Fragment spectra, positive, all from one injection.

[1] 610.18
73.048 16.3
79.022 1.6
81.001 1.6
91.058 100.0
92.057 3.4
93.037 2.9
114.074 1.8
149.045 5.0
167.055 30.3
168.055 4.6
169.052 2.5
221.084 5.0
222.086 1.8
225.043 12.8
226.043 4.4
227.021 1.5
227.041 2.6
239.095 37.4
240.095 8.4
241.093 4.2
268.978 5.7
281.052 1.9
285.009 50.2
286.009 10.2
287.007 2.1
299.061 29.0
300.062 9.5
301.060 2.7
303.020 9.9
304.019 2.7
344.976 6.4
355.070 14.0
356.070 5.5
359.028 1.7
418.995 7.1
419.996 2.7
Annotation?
Likely siloxane background ion. Confidence 0.95. RT = 1.4 min

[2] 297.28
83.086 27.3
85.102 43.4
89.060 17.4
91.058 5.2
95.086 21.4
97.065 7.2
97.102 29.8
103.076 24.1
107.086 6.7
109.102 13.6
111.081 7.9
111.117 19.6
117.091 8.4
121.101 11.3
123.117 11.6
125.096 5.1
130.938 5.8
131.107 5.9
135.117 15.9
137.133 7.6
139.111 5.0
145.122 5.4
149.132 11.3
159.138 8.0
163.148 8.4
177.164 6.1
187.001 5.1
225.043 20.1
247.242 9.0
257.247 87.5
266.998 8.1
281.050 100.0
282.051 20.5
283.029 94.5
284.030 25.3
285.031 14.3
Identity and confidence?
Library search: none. Formula: undetermined. Fragments with one fitting formula: 137.133 C10H17+, 131.107 C7H15O2+, 125.096 C8H13O+, 123.117 C9H15+, 117.091 C6H13O2+, 111.117 C8H15+, 111.081 C7H11O+, 109.102 C8H13+, 103.076 C5H11O2+, 97.102 C7H13+, 97.065 C6H9O+, 95.086 C7H11+, 89.060 C4H9O2+, 85.102 C6H13+, 83.086 C6H11+. RT = 1.4 min

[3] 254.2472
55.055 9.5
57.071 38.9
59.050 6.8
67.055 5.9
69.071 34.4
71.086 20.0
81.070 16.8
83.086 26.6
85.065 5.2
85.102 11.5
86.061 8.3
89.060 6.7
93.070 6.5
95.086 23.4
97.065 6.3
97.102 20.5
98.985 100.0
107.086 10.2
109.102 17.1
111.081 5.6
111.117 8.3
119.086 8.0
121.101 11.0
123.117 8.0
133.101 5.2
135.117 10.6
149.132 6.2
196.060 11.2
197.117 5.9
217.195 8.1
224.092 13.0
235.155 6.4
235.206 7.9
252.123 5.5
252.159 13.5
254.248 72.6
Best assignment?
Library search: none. Formula: undetermined. Fragments with one fitting formula: 123.117 C9H15+, 111.117 C8H15+, 111.081 C7H11O+, 109.102 C8H13+, 97.102 C7H13+, 97.065 C6H9O+, 95.086 C7H11+, 86.061 C4H8NO+, 85.102 C6H13+, 85.065 C5H9O+, 83.086 C6H11+, 81.070 C6H9+, 71.086 C5H11+, 69.071 C5H9+, 67.055 C5H7+, 59.050 C3H7O+, 57.071 C4H9+, 55.055 C4H7+. RT = 1.4 min

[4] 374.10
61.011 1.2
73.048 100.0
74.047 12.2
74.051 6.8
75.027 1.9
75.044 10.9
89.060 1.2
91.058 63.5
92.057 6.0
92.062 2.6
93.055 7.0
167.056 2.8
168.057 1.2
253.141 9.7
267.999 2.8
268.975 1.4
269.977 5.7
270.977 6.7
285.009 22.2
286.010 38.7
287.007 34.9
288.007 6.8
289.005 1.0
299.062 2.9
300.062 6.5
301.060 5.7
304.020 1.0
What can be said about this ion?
Likely metal adduct ion. Confidence 0.53. RT = 1.4 min

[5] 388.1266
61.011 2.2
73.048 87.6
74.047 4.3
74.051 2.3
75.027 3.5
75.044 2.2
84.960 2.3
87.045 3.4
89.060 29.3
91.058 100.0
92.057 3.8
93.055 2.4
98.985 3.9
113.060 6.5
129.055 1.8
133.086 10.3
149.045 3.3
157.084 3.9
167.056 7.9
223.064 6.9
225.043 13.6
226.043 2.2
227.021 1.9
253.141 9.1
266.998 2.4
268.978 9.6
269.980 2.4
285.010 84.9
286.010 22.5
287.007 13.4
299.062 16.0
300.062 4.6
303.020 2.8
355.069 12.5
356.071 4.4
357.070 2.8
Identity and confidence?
Likely siloxane background ion. Confidence 0.95. RT = 1.4 min

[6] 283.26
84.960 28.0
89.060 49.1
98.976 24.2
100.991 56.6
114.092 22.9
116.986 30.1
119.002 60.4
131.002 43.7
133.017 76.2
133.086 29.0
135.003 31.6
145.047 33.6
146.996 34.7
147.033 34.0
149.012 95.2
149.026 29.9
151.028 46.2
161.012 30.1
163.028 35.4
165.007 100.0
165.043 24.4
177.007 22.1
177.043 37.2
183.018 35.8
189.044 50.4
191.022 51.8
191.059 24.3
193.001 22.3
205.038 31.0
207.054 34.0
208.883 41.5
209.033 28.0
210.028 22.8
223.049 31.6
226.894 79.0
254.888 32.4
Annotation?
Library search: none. Formula: undetermined. RT = 1.4 min

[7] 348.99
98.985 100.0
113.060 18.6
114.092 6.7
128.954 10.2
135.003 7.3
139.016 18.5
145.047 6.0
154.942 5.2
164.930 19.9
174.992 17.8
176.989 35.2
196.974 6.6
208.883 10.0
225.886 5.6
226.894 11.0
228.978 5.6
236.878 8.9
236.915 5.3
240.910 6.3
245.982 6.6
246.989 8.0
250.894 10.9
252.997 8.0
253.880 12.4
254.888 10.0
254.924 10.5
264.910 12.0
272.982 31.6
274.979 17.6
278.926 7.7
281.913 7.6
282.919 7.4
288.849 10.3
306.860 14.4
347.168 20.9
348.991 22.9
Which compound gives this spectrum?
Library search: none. Formula: undetermined. Fragments with one fitting formula: 114.092 C6H12NO+, 113.060 C6H9O2+. RT = 1.4 min

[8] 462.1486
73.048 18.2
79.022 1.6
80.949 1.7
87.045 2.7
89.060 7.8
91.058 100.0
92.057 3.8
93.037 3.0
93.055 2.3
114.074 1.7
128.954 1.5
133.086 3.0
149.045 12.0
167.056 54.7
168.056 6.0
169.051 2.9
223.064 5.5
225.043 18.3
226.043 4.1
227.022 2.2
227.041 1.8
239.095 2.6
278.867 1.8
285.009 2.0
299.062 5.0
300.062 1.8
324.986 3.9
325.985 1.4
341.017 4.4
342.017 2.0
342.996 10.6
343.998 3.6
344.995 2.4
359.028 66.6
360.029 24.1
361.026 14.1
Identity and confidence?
Likely siloxane background ion. Confidence 0.95. RT = 1.5 min

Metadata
Organism: Theonella swinhoei
Instrument: Q Exactive
Preparation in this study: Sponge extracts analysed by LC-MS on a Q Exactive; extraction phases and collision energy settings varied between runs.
Title: Theonella swinhoei (white chemotype)
